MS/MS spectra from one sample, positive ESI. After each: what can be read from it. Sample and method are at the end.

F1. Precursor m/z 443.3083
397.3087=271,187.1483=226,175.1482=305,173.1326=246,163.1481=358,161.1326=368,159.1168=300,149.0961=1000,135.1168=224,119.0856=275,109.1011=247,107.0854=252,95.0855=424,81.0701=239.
By mass alone: 173.1326 C13H17+, 163.1481 C12H19+, 161.1326 C12H17+, 159.1168 C12H15+, 135.1168 C10H15+, 119.0856 C9H11+, 109.1011 C8H13+, 107.0854 C8H11+, 95.0855 C7H11+, 81.0701 C6H9+. Tentative formulas, best first: C28H44O2P+ 0.19; C23H43N2O6+ 0.14. tR 302 s.

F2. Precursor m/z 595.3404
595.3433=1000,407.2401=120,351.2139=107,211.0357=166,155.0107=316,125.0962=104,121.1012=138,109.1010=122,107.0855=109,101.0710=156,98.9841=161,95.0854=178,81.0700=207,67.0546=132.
By mass alone: 109.1010 C8H13+, 107.0855 C8H11+, 101.0710 C4H9N2O+, 95.0854 C7H11+, 81.0700 C6H9+, 67.0546 C5H7+. tR 302 s.

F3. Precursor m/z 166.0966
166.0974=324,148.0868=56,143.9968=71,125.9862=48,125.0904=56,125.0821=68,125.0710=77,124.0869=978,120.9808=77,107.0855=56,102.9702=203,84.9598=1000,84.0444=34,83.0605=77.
Ion formula probably C8H12N3O+. tR 298 s.

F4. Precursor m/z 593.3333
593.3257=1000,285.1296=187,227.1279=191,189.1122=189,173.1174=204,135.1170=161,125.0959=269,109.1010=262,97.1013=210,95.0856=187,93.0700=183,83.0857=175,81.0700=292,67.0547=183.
Ion formula probably C30H50NaO10+. tR 297 s.
Assigned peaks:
- 593.3257 precursor
- 285.1296 C12H22NaO6+
- 227.1279 C12H19O4+
- 189.1122 C9H17O4+
- 173.1174 C9H17O3+
- 135.1170 C10H15+
- 125.0959 C8H13O+
- 109.1010 C8H13+
- 97.1013 C7H13+
- 95.0856 C7H11+
- 93.0700 C7H9+
- 83.0857 C6H11+
- 81.0700 C6H9+
- 67.0547 C5H7+

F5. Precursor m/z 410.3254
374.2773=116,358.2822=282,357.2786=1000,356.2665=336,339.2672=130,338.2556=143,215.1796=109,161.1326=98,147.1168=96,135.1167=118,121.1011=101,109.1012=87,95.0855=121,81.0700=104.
[M+NH4]+ of C24H40O4; probably Deoxycholic acid, CC(CCC(=O)O)C1CCC2C3CCC4CC(O)CCC4(C)C3CC(O)C12C or a near isomer. Likely class: Steroids and steroid derivatives. tR 300 s.
Assigned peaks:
- 357.2786 C24H37O2+ (loss of 2 H2O + NH3)
- 339.2672 C24H35O+ (loss of H9NO3)
- 215.1796 C16H23+ (loss of C8H21NO4)
- 161.1326 C12H17+
- 147.1168 C11H15+
- 135.1167 C10H15+
- 109.1012 C8H13+
- 95.0855 C7H11+
- 81.0700 C6H9+
Ranked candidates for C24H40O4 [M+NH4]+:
- 0.40 Deoxycholic acid, CC(CCC(=O)O)C1CCC2C3CCC4CC(O)CCC4(C)C3CC(O)C12C
- 0.08 Hyodeoxycholic acid, CC(CCC(=O)O)C1CCC2C3CC(O)C4CC(O)CCC4(C)C3CCC12C
- 0.08 ChenoDeoxyCholic acid, CC(CCC(=O)O)C1CCC2C3C(O)CC4CC(O)CCC4(C)C3CCC12C
- 0.04 CC(CCC(=O)O)C1CCC2C3CCC4CC(O)CCC4(C)C3C(O)CC12C
- 0.04 11beta,12beta-Dihydroxy-5beta-cholan-24-oic Acid, CC(CCC(=O)O)C1CCC2C3CCC4CCCCC4(C)C3C(O)C(O)C12C
- 0.36 not listed

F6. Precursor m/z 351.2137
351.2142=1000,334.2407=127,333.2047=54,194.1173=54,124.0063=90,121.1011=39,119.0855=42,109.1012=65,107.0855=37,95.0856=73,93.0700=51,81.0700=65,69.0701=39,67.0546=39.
Ion formula probably C20H31O5+. A better scan would help confirm this. tR 297 s.
Assigned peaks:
- 351.2142 precursor
- 333.2047 C20H29O4+ (loss of H2O)
- 119.0855 C9H11+
- 109.1012 C8H13+
- 107.0855 C8H11+
- 95.0856 C7H11+
- 93.0700 C7H9+
- 81.0700 C6H9+
- 69.0701 C5H9+
- 67.0546 C5H7+

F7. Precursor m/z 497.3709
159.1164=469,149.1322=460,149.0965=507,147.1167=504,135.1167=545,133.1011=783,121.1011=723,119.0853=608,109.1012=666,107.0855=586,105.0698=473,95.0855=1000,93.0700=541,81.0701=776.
By mass alone: 159.1164 C12H15+, 149.1322 C11H17+, 149.0965 C10H13O+, 147.1167 C11H15+, 135.1167 C10H15+, 133.1011 C10H13+, 119.0853 C9H11+, 109.1012 C8H13+, 107.0855 C8H11+, 105.0698 C8H9+, 95.0855 C7H11+, 93.0700 C7H9+, 81.0701 C6H9+. Tentative formulas, best first: C31H49N2O3+ 0.11. tR 298 s.

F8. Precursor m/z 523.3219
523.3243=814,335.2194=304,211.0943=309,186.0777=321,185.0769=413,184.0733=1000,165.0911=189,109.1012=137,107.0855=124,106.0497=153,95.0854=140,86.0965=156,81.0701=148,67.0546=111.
By mass alone: 109.1012 C8H13+, 107.0855 C8H11+, 106.0497 C3H8NO3+, 95.0854 C7H11+, 86.0965 C5H12N+, 81.0701 C6H9+, 67.0546 C5H7+. tR 301 s.

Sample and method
Organism or sample type: Mus musculus
Mass spectrometer: Q Exactive
Study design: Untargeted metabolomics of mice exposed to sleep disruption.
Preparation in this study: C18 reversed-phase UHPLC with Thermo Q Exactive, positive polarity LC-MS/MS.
This injection: method: C18 reversed-phase UHPLC, positive mode, Q Exactive; treatment: sleep disruption (group not specified); strain: C57BL/6N
Title: ONR MouseStudy
